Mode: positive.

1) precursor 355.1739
strong (>30%): 85.029 [C4H5O2+] 93.070 [C7H9+] 107.087 [C8H11+] 135.117 [C10H15+] 153.127 [C10H17O+] 199.022 [C6H8NaO6+] 217.034 232.119
medium (5-30%): 79.055 [C6H7+] 81.070 [C6H9+] 83.086 [C6H11+] 97.064 [C6H9O+] 109.102 [C8H13+] 136.121 144.102 145.050 [C6H9O4+] 163.000 173.044 181.010 233.122 279.159 [C16H23O4+ loss of H5NaO3] 355.175 [C16H28NaO7+ precursor]
Assignment: Ion formula probably C16H28NaO7+. Confidence 0.56. Retention time: 269 s.
Candidates for C16H28O7 [M+Na]+, with the chance of each: CC1CCC(C(C)C)C(OC2OC(C(=O)O)C(O)C(O)C2O)C1, p=0.35; not listed, p=0.65

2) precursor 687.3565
strong (>30%): 199.022 [C6H8NaO6+] 355.174 [C16H28NaO7+]
medium (5-30%): 163.001 [C6H4NaO4+] 217.032 [C6H10NaO7+] 356.177
weak (<5%): 181.012 [C6H6NaO5+] 200.026 445.139
Assignment: Ion formula probably C32H56NaO14+. Likely class: Organooxygen compounds. Confidence 0.86. Retention time: 269 s.

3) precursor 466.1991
strong (>30%): 291.121 [C14H17N3O4+•]
medium (5-30%): 159.119 199.149 [C15H19+] 209.121 [C15H15N+•] 210.120 211.122 211.149 [C16H19+] 213.163 [C16H21+] 227.142 292.125 319.241 337.253 406.177 [C23H24N3O4+ loss of C2H4O2] 412.284 430.293 466.200 [C25H28N3O6+ precursor]
weak (<5%): 251.129 [C14H19O4+] 252.134 285.126
Assignment: Ion formula probably C25H28N3O6+. Likely class: Tetrapyrroles and derivatives. This scan alone may not settle the call. Confidence 0.74. Retention time: 284 s.
Candidates for C25H27N3O6 [M+H]+, with the chance of each: C=CC1=C(C)C(=Cc2[nH]c(C=C3NC(=O)C(C)=C3CCC(=O)O)c(CCC(=O)O)c2C)NC1=O, p=0.22; Uroerythrin, C=CC1=C(C)C(=O)N=C1C=c1[nH]c(=Cc2[nH]c(O)c(C)c2CCC(=O)O)c(CCC(=O)O)c1C, p=0.21; not listed, p=0.57

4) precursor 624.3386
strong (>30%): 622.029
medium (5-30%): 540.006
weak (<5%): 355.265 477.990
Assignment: Ion formula probably C32H50NO11+. Another ion of the same compound would help confirm this. Much of the strong signal is not assigned to this ion. Retention time: 269 s.

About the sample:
Organism or sample type: Homo sapiens
MS platform: maXis
Sample: material: urine; method: C18 RP-UHPLC, positive, Bruker maXis Impact; treatment: after probiotic supplement; clinical group: pregnant
Study: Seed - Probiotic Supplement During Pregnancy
